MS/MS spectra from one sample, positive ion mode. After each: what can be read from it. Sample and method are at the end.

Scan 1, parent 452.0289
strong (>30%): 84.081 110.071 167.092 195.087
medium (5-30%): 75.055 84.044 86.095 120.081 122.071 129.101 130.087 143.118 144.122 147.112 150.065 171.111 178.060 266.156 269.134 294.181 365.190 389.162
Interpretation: Low-mass fragments fit 143.118 C7H15N2O+, 130.087 C6H12NO2+, 110.071 C5H8N3+, 84.081 C5H10N+, 84.044 C4H6NO+. Often a marker: 110.071 (histidine immonium), 84.081 (lysine or pipecolate immonium); isomers are possible.

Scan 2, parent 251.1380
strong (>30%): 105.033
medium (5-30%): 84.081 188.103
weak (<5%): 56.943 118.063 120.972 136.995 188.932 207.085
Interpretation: Tentatively 6-amino-2-benzamidohexanoic acid, NCCCCC(NC(=O)c1ccccc1)C(=O)O (C13H18N2O3, [M+H]+).
Possible structures for C13H18N2O3 [M+H]+ (probability): 6-amino-2-benzamidohexanoic acid, NCCCCC(NC(=O)c1ccccc1)C(=O)O (0.57) | 2-amino-6-(phenylformamido)hexanoic acid, NC(CCCCNC(=O)c1ccccc1)C(=O)O (0.04) | none of these (0.39)
Fragment ions: m/z 105.033 C7H5O+ (loss of C6H14N2O2) | m/z 84.081 C5H10N+ (loss of C8H9NO3)

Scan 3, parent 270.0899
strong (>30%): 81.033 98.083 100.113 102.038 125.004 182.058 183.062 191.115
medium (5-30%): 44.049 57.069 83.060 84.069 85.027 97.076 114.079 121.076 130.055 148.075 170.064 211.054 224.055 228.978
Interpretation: Low-mass fragments fit 121.076 C7H9N2+, 97.076 C5H9N2+, 83.060 C4H7N2+, 81.033 C5H5O+, 44.049 C2H6N+.

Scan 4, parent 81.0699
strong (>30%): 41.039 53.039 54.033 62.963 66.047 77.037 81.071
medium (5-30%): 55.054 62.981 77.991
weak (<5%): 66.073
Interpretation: The ion at 41.039 would be the monomer if this is a proton-bound dimer. Mass differences fit C2H4 to 53.039. Low-mass fragments fit 55.054 C4H7+.

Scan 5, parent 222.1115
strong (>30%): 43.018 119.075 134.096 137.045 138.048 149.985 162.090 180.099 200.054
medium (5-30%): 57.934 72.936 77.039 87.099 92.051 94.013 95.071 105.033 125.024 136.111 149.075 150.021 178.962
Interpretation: Mass differences fit C2H4O2 to 162.090, C3H2O3 to 136.111. Low-mass fragments fit 134.096 C9H12N+, 77.039 C6H5+, 43.018 C2H3O+.

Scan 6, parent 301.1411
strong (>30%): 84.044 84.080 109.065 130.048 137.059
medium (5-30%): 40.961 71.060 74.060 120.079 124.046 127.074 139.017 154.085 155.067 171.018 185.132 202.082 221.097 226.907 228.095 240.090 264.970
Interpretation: Low-mass fragments fit 109.065 C7H9O+, 84.080 C5H10N+, 74.060 C3H8NO+, 71.060 C3H7N2+. Often a marker: 84.080 (lysine or pipecolate immonium); isomers are possible.

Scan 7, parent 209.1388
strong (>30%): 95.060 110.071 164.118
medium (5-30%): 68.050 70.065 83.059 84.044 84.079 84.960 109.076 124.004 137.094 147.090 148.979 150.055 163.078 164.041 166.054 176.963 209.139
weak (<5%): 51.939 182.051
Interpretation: Mass differences fit CH3NO to 164.118. Low-mass fragments fit 164.118 C9H14N3+, 110.071 C5H8N3+, 109.076 C6H9N2+, 95.060 C5H7N2+, 70.065 C4H8N+, 68.050 C4H6N+. Often a marker: 110.071 (histidine immonium); isomers are possible.

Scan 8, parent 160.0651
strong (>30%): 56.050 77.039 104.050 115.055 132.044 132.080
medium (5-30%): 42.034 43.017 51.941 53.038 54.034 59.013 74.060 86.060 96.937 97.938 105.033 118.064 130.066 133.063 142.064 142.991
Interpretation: Low-mass fragments fit 86.060 C4H8NO+, 54.034 C3H4N+, 42.034 C2H4N+.

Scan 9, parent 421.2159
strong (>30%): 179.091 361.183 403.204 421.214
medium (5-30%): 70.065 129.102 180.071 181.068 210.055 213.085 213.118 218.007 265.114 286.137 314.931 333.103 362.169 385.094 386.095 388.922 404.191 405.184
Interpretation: Mass differences fit H2O to 403.204. Low-mass fragments fit 129.102 C6H13N2O+, 70.065 C4H8N+. Often a marker: 70.065 (proline immonium); isomers are possible.

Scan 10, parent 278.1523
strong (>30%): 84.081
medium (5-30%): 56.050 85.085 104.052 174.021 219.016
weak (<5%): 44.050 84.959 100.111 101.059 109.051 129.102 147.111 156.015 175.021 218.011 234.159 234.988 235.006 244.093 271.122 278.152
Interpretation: Low-mass fragments fit 84.081 C5H10N+, 56.050 C3H6N+. Often a marker: 84.081 (lysine or pipecolate immonium); isomers are possible.

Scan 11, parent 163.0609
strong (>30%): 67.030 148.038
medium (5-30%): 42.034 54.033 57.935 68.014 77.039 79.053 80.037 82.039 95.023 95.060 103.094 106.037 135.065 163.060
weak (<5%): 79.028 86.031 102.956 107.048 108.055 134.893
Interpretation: The ion is C7H7N4O+. This scan alone may not settle the call.
Possible structures (probability): Theobromine, Cn1cnc2c1c(=O)[nH]c(=O)n2C as [M+H-H2O]+ (0.30) | 1,3-dimethyl-2-oxoimidazole-4,5-dicarbonitrile, Cn1c(C#N)c(C#N)n(C)c1=O as [M+H]+ (0.05) | 1-methylpteridin-4-one, Cn1cnc(=O)c2nccnc21 as [M+H]+ (0.04) | none of these (0.61)
Fragment ions: m/z 163.060 precursor | m/z 148.038 C6H4N4O+• | m/z 108.055 C5H6N3+ (loss of C2HNO) | m/z 95.060 C5H7N2+ (loss of C2N2O) | m/z 95.023 C4H3N2O+ (loss of C3H4N2) | m/z 82.039 C3H4N3+ (loss of C4H3NO) | m/z 79.028 C4H3N2+ (loss of C3H4N2O) | m/z 68.014 C3H2NO+ (loss of C4H5N3) | m/z 67.030 C3H3N2+ (loss of C4H4N2O) | m/z 54.033 C3H4N+ (loss of C4H3N3O) | m/z 42.034 C2H4N+ (loss of C5H3N3O)

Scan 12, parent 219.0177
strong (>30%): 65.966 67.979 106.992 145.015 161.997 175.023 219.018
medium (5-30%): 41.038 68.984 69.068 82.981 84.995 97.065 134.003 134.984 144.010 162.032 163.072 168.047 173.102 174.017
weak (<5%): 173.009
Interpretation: Low-mass fragments fit 41.038 C3H5+.

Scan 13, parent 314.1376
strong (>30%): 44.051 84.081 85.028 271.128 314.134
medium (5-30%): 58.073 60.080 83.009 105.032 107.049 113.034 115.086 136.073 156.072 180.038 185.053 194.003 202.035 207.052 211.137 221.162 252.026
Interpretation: Low-mass fragments fit 115.086 C5H11N2O+, 113.034 C4H5N2O2+, 107.049 C7H7O+, 85.028 C4H5O2+. Often a marker: 85.028 (the acylcarnitine marker); isomers are possible.

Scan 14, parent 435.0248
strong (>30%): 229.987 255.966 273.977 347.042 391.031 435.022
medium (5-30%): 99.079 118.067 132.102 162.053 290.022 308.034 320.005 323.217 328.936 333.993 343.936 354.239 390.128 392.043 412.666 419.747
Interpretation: Low-mass fragments fit 132.102 C6H14NO2+.

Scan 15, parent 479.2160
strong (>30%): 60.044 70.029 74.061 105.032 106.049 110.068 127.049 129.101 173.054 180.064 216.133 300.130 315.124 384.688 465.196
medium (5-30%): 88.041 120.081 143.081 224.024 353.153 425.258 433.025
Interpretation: Low-mass fragments fit 143.081 C6H11N2O2+, 120.081 C8H10N+, 70.029 C3H4NO+, 60.044 C2H6NO+. Often a marker: 120.081 (phenylalanine immonium); isomers are possible.

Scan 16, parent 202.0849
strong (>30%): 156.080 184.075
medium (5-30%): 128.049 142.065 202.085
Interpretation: Mass differences fit H2O to 184.075, CH2O2 to 156.080. Low-mass fragments fit 142.065 C10H8N+, 128.049 C9H6N+.

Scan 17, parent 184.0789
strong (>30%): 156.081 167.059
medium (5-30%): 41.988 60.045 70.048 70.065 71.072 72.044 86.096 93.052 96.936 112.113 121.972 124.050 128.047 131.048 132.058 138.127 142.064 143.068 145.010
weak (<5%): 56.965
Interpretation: Low-mass fragments fit 86.096 C5H12N+, 72.044 C3H6NO+, 70.065 C4H8N+, 60.045 C2H6NO+. Often a marker: 86.096 (leucine or isoleucine immonium); isomers are possible.

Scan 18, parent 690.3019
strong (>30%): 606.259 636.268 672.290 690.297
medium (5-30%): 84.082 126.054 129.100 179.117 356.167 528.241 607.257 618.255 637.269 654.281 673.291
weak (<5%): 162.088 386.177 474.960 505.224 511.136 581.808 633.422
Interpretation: Mass differences fit H2O to 672.290, 2 H2O to 654.281. Candidate ion formulas, none certain: C37H44N3O10+ (score 0.48, explains 71%).

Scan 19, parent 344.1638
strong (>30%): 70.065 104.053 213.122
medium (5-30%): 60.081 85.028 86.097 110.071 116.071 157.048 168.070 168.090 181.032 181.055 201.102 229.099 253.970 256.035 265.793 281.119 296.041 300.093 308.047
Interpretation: The ion is C15H26N3O4S+.
Fragment ions: m/z 201.102 C12H13N2O+ (loss of C3H13NO3S) | m/z 181.032 C9H9O2S+ (loss of C6H17N3O2) | m/z 168.070 C5H14NO3S+ (loss of C10H12N2O) | m/z 116.071 C5H10NO2+ | m/z 110.071 C5H8N3+ | m/z 104.053 C4H10NS+ | m/z 86.097 C5H12N+ | m/z 85.028 C4H5O2+ | m/z 70.065 C4H8N+ | m/z 60.081 C3H10N+

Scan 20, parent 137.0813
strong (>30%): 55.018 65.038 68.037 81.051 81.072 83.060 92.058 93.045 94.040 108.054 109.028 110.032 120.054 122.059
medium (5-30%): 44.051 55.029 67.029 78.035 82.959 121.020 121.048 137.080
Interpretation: Mass differences fit NH3 to 120.054. Low-mass fragments fit 94.040 C4H4N3+, 83.060 C4H7N2+, 67.029 C3H3N2+, 55.029 C2H3N2+.

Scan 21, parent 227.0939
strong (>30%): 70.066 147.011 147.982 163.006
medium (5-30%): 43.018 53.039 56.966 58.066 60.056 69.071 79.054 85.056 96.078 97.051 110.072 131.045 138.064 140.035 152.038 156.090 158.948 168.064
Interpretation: Low-mass fragments fit 79.054 C6H7+.

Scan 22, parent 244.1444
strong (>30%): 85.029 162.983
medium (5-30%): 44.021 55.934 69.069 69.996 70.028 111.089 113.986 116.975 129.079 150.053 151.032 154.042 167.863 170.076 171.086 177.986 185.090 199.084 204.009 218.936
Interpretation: Low-mass fragments fit 70.028 C3H4NO+, 69.069 C5H9+.

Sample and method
Organism: Homo sapiens
Instrument: 6545 Q-TOF LC/MS
Study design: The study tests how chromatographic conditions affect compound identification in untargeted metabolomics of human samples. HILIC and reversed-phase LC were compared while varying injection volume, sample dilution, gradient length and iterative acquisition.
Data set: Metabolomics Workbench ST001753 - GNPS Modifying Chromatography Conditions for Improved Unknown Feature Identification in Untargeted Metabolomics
